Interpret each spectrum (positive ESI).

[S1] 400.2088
m/z 60.0813 [44] C3H10N+, 70.0654 [22], 86.0966 [176] C5H12N+, 104.1071 [999] C5H14NO+, 124.9998 [61] C2H6O4P+, 167.0704 [147] C9H11O3+, 168.0739 [119], 169.0763 [20], 184.0735 [959] C5H15NO4P+, 185.0776 [25], 217.1439 [52] C11H21O4+ (C5H14NO4P lost), 382.1994 [90] C16H33NO7P+ (H2O lost), 400.2095 [268] C16H35NO8P+ (precursor)
Interpretation: Tentatively the lipid LPC 8:0;O (C16H34NO8P, [M+H]+). Estimated probability 0.61. RT = 108 s

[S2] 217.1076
m/z 57.0340 [107] C3H5O+ (C7H12O4 lost), 69.0703 [449] C5H9+ (C5H8O5 lost), 72.0811 [39], 73.0651 [51] C4H9O+ (C6H8O4 lost), 79.0545 [117] C6H7+ (C4H10O5 lost), 81.0700 [38], 93.0700 [36], 95.0492 [57] C6H7O+ (C4H10O4 lost), 97.0649 [248] C6H9O+ (C4H8O4 lost), 99.0441 [55] C5H7O2+ (C5H10O3 lost), 107.0856 [29], 111.0806 [75] C7H11O+ (C3H6O4 lost), 115.0755 [89] C6H11O2+ (C4H6O3 lost), 125.0598 [127] C7H9O2+ (C3H8O3 lost), 135.0805 [65] C9H11O+ (CH6O4 lost), 139.0755 [58] C8H11O2+ (C2H6O3 lost), 143.0704 [999] C7H11O3+ (C3H6O2 lost), 144.0823 [41], 153.0912 [72] C9H13O2+ (CH2O2 + H2O lost), 161.0810 [222] C7H13O4+ (C3H4O lost), 163.0755 [52] C10H11O2+ (3 H2O lost), 180.1384 [47], 181.0860 [287] C10H13O3+ (2 H2O lost), 182.0894 [68], 183.1019 [57], 198.1489 [82], 199.0966 [110] C10H15O4+ (H2O lost), 217.1079 [376] C10H17O5+ (precursor)
Interpretation: Ion formula probably C10H17O5+. Estimated probability 0.70. RT = 108 s

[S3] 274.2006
m/z 58.0657 [351] C3H8N+, 70.0655 [551] C4H8N+, 74.0603 [375] C3H8NO+, 84.0810 [566] C5H10N+ (C9H18O4 lost), 86.0966 [317] C5H12N+ (C9H16O4 lost), 93.0700 [182] C7H9+ (C7H19NO4 lost), 95.0492 [483] C6H7O+ (C8H21NO3 lost), 99.0442 [377] C5H7O2+ (C9H21NO2 lost), 101.0599 [183] C5H9O2+ (C9H19NO2 lost), 109.0648 [313] C7H9O+ (C7H19NO3 lost), 112.0872 [207], 115.0869 [228], 116.0706 [389] C5H10NO2+ (C9H18O2 lost), 130.0866 [328] C6H12NO2+ (C8H16O2 lost), 135.0804 [220] C9H11O+ (C5H17NO3 lost), 151.1118 [175], 153.0912 [999], 158.0926 [669], 169.1227 [216] C10H17O2+ (C4H11NO2 lost), 175.1189 [455], 175.1439 [494], 179.0706 [212], 211.1330 [695] C12H19O3+ (C2H9NO lost), 214.1441 [417] C11H20NO3+ (C3H8O lost), 221.1179 [181], 239.1281 [168], 256.1647 [248], 256.1908 [215] C14H26NO3+ (H2O lost)
Interpretation: Composition C14H28NO4+; not identified further. Likely class: Carboxylic acids and derivatives. A better scan would help confirm this. Estimated probability 0.91. RT = 109 s

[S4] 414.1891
m/z 60.0813 [43] C3H10N+, 70.0655 [27], 83.0858 [25], 86.0966 [176] C5H12N+, 104.1071 [951] C5H14NO+, 125.0000 [53] C2H6O4P+, 175.0967 [23], 184.0735 [999] C5H15NO4P+, 185.0773 [20], 231.1227 [32], 396.1779 [56] C16H31NO8P+ (H2O lost), 414.1876 [176] C16H33NO9P+ (precursor)
Interpretation: Tentatively the lipid LPC 8:1;O2 (C16H32NO9P, [M+H]+). Estimated probability 0.68. RT = 109 s

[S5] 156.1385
m/z 55.0542 [136] C4H7+ (C5H11NO lost), 56.0495 [151] C3H6N+ (C6H12O lost), 56.9648 [183], 67.0546 [142] C5H7+ (C4H11NO lost), 69.0702 [515] C5H9+ (C4H9NO lost), 70.0655 [100] C4H8N+ (C5H10O lost), 71.0495 [234] C4H7O+ (C5H11N lost), 72.0447 [128] C3H6NO+ (C6H12 lost), 81.0701 [122] C6H9+ (C3H9NO lost), 83.0493 [66] C5H7O+ (C4H11N lost), 83.0858 [79] C6H11+ (C3H7NO lost), 93.0700 [216] C7H9+ (C2H9NO lost), 95.0491 [99], 95.0856 [420] C7H11+ (C2H7NO lost), 97.0649 [330] C6H9O+ (C3H9N lost), 99.0440 [65], 99.0805 [93] C6H11O+ (C3H7N lost), 109.1012 [143] C8H13+ (CH5NO lost), 111.0805 [402] C7H11O+ (C2H7N lost), 112.1121 [725] C7H14N+ (C2H4O lost), 121.1012 [171], 128.1434 [999] C8H18N+ (CO lost), 137.0961 [70], 139.0754 [170], 139.1116 [110] C9H15O+ (NH3 lost), 145.0336 [79], 149.0598 [167], 156.1384 [438] C9H18NO+ (precursor)
Interpretation: Likely formula C9H17NO ([M+H]+, ion C9H18NO+). Estimated probability 0.73. RT = 110 s

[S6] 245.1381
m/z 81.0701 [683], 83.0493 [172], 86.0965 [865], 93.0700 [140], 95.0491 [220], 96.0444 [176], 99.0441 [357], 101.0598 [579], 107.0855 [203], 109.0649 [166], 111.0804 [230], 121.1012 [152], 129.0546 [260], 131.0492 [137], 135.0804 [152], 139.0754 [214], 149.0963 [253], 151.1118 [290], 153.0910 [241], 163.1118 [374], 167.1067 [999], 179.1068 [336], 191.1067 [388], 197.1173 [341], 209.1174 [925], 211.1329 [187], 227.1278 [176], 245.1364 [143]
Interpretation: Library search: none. No confident formula. Losses from the precursor: H2O to 227.1278, 2 H2O to 209.1174, 3 H2O to 191.1067. Fragments with one fitting formula: 151.1118 C10H15O+, 111.0804 C7H11O+, 109.0649 C7H9O+, 107.0855 C8H11+, 101.0598 C5H9O2+, 99.0441 C5H7O2+, 96.0444 C5H6NO+, 95.0491 C6H7O+, 93.0700 C7H9+, 86.0965 C5H12N+, 83.0493 C5H7O+, 81.0701 C6H9+. Possible markers: 86.0965 (leucine or isoleucine immonium). RT = 112 s

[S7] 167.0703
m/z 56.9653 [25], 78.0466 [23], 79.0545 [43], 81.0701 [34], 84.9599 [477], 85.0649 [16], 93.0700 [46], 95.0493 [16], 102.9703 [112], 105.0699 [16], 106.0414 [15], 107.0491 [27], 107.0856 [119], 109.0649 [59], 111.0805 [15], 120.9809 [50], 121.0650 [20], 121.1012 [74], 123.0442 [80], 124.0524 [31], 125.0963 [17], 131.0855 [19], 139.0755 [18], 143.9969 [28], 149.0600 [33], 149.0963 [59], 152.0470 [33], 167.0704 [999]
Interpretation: Composition C9H11O3+; not identified further. RT = 108 s

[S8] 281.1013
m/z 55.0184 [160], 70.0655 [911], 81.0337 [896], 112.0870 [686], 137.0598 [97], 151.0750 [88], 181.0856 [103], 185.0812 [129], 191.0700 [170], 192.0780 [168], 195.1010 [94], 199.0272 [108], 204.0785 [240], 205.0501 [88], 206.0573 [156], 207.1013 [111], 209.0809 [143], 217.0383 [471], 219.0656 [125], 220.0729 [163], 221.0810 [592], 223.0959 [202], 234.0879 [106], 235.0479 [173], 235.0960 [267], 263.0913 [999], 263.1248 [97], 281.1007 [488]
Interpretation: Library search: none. Tentative formulas, best first: C9H18ClN4O4+ 0.08. Losses from the precursor: H2O to 263.0913, CH2O2 to 235.0960, C2H4O2 to 221.0810, C2H2O3 to 207.1013. Fragments with one fitting formula: 112.0870 C5H10N3+, 81.0337 C5H5O+, 70.0655 C4H8N+, 55.0184 C3H3O+. Possible markers: 70.0655 (proline immonium). RT = 104 s

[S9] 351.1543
m/z 70.0654 [38] C4H8N+, 84.0811 [27] C5H10N+, 85.0286 [17] C4H5O2+, 86.0964 [17] C5H12N+, 112.0871 [16], 116.0708 [15] C5H10NO2+, 136.0758 [19] C8H10NO+, 143.1179 [16] C7H15N2O+, 153.0548 [38] C8H9O3+ (C9H14N2O3 lost), 167.0706 [23] C9H11O3+ (C8H12N2O3 lost), 185.0811 [102] C9H13O4+ (C8H10N2O2 lost), 191.0707 [22] C11H11O3+ (C6H12N2O3 lost), 229.0732 [36] C13H11NO3+•, 241.0977 [31] C14H13N2O2+ (C3H10O4 lost), 243.0542 [32], 257.0926 [16] C14H13N2O3+ (C3H10O3 lost), 259.0646 [18], 259.1076 [57] C14H15N2O3+ (C3H8O3 lost), 273.1229 [169] C15H17N2O3+ (C2H6O3 lost), 283.1075 [20] C16H15N2O3+ (CH8O3 lost), 299.1030 [18] C16H15N2O4+ (CH8O2 lost), 301.1175 [15] C16H17N2O4+ (CH6O2 lost), 303.1328 [50] C16H19N2O4+ (CH4O2 lost), 315.1336 [60] C17H19N2O4+ (2 H2O lost), 317.1134 [23] C16H17N2O5+ (CH6O lost), 333.1450 [141] C17H21N2O5+ (H2O lost), 333.1817 [22], 351.1542 [999] C17H23N2O6+ (precursor)
Interpretation: Ion formula probably C17H23N2O6+. Estimated probability 0.73. RT = 109 s

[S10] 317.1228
m/z 62.0605 [47], 69.0339 [46] C4H5O+, 81.0337 [98] C5H5O+, 81.0700 [58] C6H9+, 84.0809 [47], 97.0285 [46] C5H5O2+, 102.0914 [999], 103.0946 [73], 115.0389 [75] C5H7O3+, 123.1168 [193] C9H15+ (C5H6O8 lost), 153.0547 [54] C8H9O3+ (C6H12O5 lost), 167.0703 [162] C9H11O3+ (C5H10O5 lost), 170.0575 [66], 178.0625 [102] C10H10O3+•, 181.0858 [61] C10H13O3+ (C4H8O5 lost), 182.0574 [153] C9H10O4+•, 185.0809 [137] C9H13O4+ (C5H8O4 lost), 192.0782 [46], 194.0574 [555] C10H10O4+•, 195.0639 [52], 197.0808 [355] C10H13O4+ (C4H8O4 lost), 209.0809 [392] C11H13O4+ (C3H8O4 lost), 221.0810 [74] C12H13O4+ (C2H8O4 lost), 227.0914 [85] C11H15O5+ (C3H6O3 lost), 235.0965 [78] C13H15O4+ (CH6O4 lost), 251.0913 [108] C13H15O5+ (CH6O3 lost), 263.0912 [225] C14H15O5+ (3 H2O lost), 281.1017 [124] C14H17O6+ (2 H2O lost)
Interpretation: Likely formula C14H20O8 ([M+H]+, ion C14H21O8+). Estimated probability 0.96. RT = 110 s

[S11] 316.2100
m/z 62.0605 [57] C2H8NO+, 81.0701 [63] C6H9+, 84.0810 [31], 102.0914 [999] C5H12NO+, 103.0947 [26], 115.0390 [48] C5H7O3+, 123.1168 [226] C9H15+ (C7H15NO5 lost), 128.1069 [37], 167.0702 [22], 182.0574 [22], 185.0807 [26], 194.0574 [76], 197.0807 [49], 209.0809 [50], 263.0912 [41], 316.2126 [372] C16H30NO5+ (precursor)
Interpretation: Likely formula C16H29NO5 ([M+H]+, ion C16H30NO5+). Estimated probability 0.88. RT = 104 s.
Candidates for C16H29NO5 [M+H]+, with the chance of each: COC(=O)CCC(=O)OCCN1C(C)(C)CC(O)CC1(C)C, p=11% | CC1(C)CC(OC(=O)CCCC(=O)O)CC(C)(C)N1CCO (in silico), p=3% | COC(=O)CCC(=O)OC1CC(C)(C)N(CCO)C(C)(C)C1 (in silico), p=3% | not listed, p=83%

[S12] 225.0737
m/z 71.0495 [168] C4H7O+ (C5H7NaO4 lost), 83.0493 [135] C5H7O+ (C4H7NaO4 lost), 85.0650 [325] C5H9O+ (C4H5NaO4 lost), 95.0492 [201] C6H7O+ (C3H7NaO4 lost), 95.0856 [157] C7H11+ (C2H3NaO5 lost), 97.0649 [156] C6H9O+ (C3H5NaO4 lost), 99.0441 [415] C5H7O2+ (C4H7NaO3 lost), 105.0700 [143] C8H9+ (CH5NaO5 lost), 107.0856 [248] C8H11+ (CH3NaO5 lost), 109.0649 [221] C7H9O+ (C2H5NaO4 lost), 111.0806 [224] C7H11O+ (C2H3NaO4 lost), 119.0855 [266], 121.1012 [157], 123.0805 [203], 133.1012 [142], 137.0962 [139], 139.0756 [151] C8H11O2+ (CH3NaO3 lost), 147.0806 [190], 147.1169 [155], 149.0963 [327], 161.0961 [289], 165.0912 [231], 189.0905 [141], 189.1273 [142], 203.0592 [161], 207.1003 [221], 207.1355 [474], 225.0738 [999] C9H14NaO5+ (precursor)
Interpretation: Likely formula C9H14O5 ([M+Na]+, ion C9H14NaO5+). Estimated probability 0.77. RT = 103 s

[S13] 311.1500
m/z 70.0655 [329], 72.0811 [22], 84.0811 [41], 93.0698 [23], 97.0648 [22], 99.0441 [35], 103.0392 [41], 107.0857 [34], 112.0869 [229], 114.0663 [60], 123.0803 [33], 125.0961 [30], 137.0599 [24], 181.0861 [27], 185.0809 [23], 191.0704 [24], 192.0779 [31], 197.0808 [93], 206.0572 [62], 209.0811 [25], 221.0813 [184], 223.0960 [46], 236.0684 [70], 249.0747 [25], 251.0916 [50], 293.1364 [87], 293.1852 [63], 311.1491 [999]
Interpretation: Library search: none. Tentative formulas, best first: C17H19N4O2+ 0.56. Top candidate: [M+H]+ of C17H18N4O2. If C17H19N4O2+: main product ions: 251.0916 C14H11N4O+, 221.0813 C13H9N4+, 137.0599 C8H9O2+, 114.0663 C4H8N3O+, 112.0869 C5H10N3+, 107.0857 C8H11+, 99.0441 C5H7O2+, 97.0648 C6H9O+, 93.0698 C7H9+, 84.0811 C5H10N+, 72.0811 C4H10N+, 70.0655 C4H8N+. RT = 105 s

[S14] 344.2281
m/z 70.0655 [37], 72.0811 [33], 86.0967 [37], 89.0598 [999] C4H9O2+ from *CCOCCO, 90.0632 [22], 97.0649 [21], 116.0706 [27], 123.0441 [112] C7H7O2+, 133.0860 [613], 137.0598 [35], 139.0755 [23], 147.0444 [42] C9H7O2+ (C5H27NO6 lost), 163.0394 [34], 165.0548 [83] C9H9O3+ (C5H25NO5 lost), 177.1122 [143] C8H17O4+ from *CCOCCOCCOCCO, 181.0497 [155], 182.0531 [62], 186.1243 [26], 191.0703 [41], 193.0496 [187], 199.0280 [26], 211.0752 [21], 217.0386 [113], 221.1391 [21], 235.0492 [47], 239.1492 [26], 313.1065 [55], 327.2012 [264] C14H31O8+ (NH3 lost)
Interpretation: Likely heptaethylene glycol, OCCOCCOCCOCCOCCOCCOCCO (C14H30O8, [M+NH4]+). Estimated probability 0.79. RT = 106 s.
Candidates for C14H30O8 [M+NH4]+, with the chance of each: heptaethylene glycol, OCCOCCOCCOCCOCCOCCOCCO, p=79% | not listed, p=21%

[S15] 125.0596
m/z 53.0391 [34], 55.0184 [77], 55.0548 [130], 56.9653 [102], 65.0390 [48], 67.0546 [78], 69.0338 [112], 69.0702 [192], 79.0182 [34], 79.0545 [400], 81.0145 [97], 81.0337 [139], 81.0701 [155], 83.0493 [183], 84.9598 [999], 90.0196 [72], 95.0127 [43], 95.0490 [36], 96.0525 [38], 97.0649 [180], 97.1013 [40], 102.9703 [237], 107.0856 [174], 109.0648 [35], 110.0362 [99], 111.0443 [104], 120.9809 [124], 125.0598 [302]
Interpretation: Likely formula C7H8O2 ([M+H]+, ion C7H9O2+). RT = 105 s

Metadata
Sample origin: Homo sapiens
MS platform: Q Exactive
Study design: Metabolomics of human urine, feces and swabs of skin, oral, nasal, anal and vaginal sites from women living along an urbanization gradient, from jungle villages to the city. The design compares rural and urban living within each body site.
Clinical group: healthy
Extract: ethanol-water (9:1)
Method: C18 positive ESI, Q Exactive
Material: feces
Study: Amerindians UrbanizationGradient
